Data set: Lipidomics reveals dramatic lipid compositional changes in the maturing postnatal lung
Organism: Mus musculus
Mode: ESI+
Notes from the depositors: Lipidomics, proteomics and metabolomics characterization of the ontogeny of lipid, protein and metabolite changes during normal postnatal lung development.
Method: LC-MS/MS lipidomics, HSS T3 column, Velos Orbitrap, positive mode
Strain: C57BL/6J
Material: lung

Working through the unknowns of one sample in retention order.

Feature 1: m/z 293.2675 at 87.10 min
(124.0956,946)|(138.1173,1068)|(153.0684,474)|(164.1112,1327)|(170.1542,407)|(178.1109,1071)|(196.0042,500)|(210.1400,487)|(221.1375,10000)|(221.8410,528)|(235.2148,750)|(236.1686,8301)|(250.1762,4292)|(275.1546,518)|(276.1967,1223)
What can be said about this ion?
Composition C17H33N4+; not identified further. This scan alone may not settle the call. Much of the strong signal is not assigned to this ion.

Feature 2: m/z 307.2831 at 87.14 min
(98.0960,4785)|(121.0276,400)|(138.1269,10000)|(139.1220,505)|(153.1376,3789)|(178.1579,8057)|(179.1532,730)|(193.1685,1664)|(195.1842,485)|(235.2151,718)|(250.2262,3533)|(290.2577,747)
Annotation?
[M+H]+ of C18H34N4; a weak lead is CCC1CC(=NN=C2CC(C)(C)NC(C)(C)C2)CC(C)(C)N1 or something close to it. Confidence 0.51.
Structure candidates for C18H34N4 [M+H]+, most likely first: CC1(C)CC(=NN=C2CC(C)(C)NC(C)(C)C2)CC(C)(C)N1 22%; CCC1CC(=NN=C2CC(C)(C)NC(C)(C)C2)CC(C)(C)N1 9%; not listed 69%
Assigned peaks: m/z 290.2577 C18H32N3+; m/z 250.2262 C15H28N3+; m/z 235.2151 C15H27N2+; m/z 195.1842 C12H23N2+; m/z 193.1685 C12H21N2+; m/z 179.1532 C11H19N2+; m/z 178.1579 C12H20N+; m/z 153.1376 C9H17N2+; m/z 139.1220 C8H15N2+; m/z 138.1269 C9H16N+; m/z 98.0960 C6H12N+

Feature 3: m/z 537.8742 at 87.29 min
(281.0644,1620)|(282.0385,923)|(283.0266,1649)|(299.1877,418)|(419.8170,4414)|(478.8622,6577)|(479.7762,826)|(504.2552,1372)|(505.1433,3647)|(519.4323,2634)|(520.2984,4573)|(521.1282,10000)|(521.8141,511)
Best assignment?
Reads as inorganic or metal-containing ion. This scan alone may not settle the call. Confidence 0.78.

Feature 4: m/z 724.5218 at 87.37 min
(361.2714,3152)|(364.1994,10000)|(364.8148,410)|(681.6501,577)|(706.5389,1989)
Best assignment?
Composition C41H75NO7P+; not identified further. Likely class: Glycerophospholipids. This scan alone may not settle the call. Confidence 0.98.
Assigned peaks: m/z 361.2714 C23H37O3+

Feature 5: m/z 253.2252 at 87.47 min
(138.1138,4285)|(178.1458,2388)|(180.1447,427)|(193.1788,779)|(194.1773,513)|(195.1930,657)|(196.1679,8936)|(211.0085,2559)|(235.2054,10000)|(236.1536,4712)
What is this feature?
Composition C15H29N2O+; not identified further. This scan alone may not settle the call. Much of the strong signal is not assigned to this ion.

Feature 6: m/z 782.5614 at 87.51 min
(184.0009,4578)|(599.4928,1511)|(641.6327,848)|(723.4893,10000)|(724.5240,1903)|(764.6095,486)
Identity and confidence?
Likely the lipid PC O-34:2;O (C42H82NO8P, [M+Na]+). Confidence 0.71.
Assigned peaks: m/z 723.4893 C39H73NaO8P+

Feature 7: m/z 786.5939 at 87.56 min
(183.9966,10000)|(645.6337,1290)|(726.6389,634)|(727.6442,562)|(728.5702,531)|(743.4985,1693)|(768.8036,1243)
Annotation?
Ion formula probably C44H85NO8P+. Much of the strong signal is not assigned to this ion.

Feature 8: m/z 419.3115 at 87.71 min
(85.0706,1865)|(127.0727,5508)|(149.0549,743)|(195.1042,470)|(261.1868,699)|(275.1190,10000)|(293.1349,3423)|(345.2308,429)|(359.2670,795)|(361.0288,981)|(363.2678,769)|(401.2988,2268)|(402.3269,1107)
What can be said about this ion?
Ion formula probably C26H43O4+. Much of the strong signal is not assigned to this ion.

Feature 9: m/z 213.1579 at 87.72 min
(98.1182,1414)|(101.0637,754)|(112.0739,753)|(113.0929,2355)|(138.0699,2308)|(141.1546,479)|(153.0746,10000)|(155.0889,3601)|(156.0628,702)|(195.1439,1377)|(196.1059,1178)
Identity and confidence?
Ion formula probably C11H21N2O2+. Much of the strong signal is not assigned to this ion.

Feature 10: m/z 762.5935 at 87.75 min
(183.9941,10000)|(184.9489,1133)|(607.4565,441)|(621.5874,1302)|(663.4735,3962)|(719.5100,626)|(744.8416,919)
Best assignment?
Ion formula probably C42H85NO8P+.

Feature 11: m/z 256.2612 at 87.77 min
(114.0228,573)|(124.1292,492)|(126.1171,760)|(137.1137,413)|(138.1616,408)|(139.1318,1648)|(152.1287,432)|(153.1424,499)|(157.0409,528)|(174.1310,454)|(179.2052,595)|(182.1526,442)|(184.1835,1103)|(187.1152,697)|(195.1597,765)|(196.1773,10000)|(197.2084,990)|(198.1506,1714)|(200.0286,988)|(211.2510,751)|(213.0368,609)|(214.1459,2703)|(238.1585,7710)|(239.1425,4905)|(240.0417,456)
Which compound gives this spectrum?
Ion formula probably C16H34NO+. Much of the strong signal is not assigned to this ion.

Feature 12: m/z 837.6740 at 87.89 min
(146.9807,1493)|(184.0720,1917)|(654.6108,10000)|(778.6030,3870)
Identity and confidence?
Likely the lipid SM 42:1;O2 (C47H95N2O6P, [M+Na]+). Confidence 0.81.
Assigned peaks: m/z 778.6030 C44H86NNaO6P+; m/z 654.6108 C42H81NNaO2+; m/z 146.9807 C2H5NaO4P+

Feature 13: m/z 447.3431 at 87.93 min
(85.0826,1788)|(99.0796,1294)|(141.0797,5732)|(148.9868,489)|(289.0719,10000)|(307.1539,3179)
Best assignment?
Ion formula probably C28H47O4+. Much of the strong signal is not assigned to this ion.

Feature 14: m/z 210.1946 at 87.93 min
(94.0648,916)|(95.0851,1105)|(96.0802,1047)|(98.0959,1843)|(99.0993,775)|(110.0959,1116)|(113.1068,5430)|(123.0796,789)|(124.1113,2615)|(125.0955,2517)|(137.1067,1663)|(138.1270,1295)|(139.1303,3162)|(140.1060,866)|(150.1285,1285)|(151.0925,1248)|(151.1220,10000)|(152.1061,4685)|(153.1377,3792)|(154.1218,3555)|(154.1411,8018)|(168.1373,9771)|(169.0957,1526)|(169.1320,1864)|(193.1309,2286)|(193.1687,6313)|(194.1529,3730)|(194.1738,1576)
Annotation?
Composition C12H24N3+; not identified further. This scan alone may not settle the call. Much of the strong signal is not assigned to this ion.

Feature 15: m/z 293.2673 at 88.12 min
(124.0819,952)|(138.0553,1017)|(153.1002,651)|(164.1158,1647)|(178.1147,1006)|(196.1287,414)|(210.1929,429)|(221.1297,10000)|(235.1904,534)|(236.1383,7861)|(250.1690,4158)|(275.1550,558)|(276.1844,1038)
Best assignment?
Composition C17H33N4+; not identified further. This scan alone may not settle the call. Much of the strong signal is not assigned to this ion.

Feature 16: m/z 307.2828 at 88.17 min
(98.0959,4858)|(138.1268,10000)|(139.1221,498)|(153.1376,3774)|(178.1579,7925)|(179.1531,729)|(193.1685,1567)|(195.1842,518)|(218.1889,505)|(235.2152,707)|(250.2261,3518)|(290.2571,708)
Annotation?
[M+H]+ of C18H34N4; a weak lead is CCC1CC(=NN=C2CC(C)(C)NC(C)(C)C2)CC(C)(C)N1 or something close to it. Confidence 0.51.
Structure candidates for C18H34N4 [M+H]+, most likely first: CC1(C)CC(=NN=C2CC(C)(C)NC(C)(C)C2)CC(C)(C)N1 22%; CCC1CC(=NN=C2CC(C)(C)NC(C)(C)C2)CC(C)(C)N1 9%; not listed 69%
Assigned peaks: m/z 290.2571 C18H32N3+; m/z 250.2261 C15H28N3+; m/z 235.2152 C15H27N2+; m/z 218.1889 C15H24N+; m/z 195.1842 C12H23N2+; m/z 193.1685 C12H21N2+; m/z 179.1531 C11H19N2+; m/z 178.1579 C12H20N+; m/z 153.1376 C9H17N2+; m/z 139.1221 C8H15N2+; m/z 138.1268 C9H16N+; m/z 98.0959 C6H12N+

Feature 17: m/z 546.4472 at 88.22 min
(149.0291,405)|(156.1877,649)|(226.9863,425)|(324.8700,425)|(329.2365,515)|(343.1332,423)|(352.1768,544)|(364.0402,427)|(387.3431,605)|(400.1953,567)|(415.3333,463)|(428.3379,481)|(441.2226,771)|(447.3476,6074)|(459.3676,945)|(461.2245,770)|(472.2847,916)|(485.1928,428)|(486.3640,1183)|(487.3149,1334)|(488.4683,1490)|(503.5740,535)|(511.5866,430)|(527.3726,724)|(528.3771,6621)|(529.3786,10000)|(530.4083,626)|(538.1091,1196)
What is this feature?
Ion formula probably C34H60NO4+. Much of the strong signal is not assigned to this ion.

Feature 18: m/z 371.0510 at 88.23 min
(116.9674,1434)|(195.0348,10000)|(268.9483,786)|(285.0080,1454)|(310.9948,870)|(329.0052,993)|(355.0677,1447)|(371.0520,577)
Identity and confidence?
Reads as metal adduct ion. This scan alone may not settle the call. Confidence 0.76.

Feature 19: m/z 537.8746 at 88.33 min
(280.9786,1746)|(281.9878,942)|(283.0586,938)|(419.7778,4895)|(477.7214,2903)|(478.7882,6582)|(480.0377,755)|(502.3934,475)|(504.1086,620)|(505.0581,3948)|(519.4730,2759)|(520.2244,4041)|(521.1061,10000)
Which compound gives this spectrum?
Reads as inorganic or metal-containing ion. This scan alone may not settle the call. Confidence 0.78.
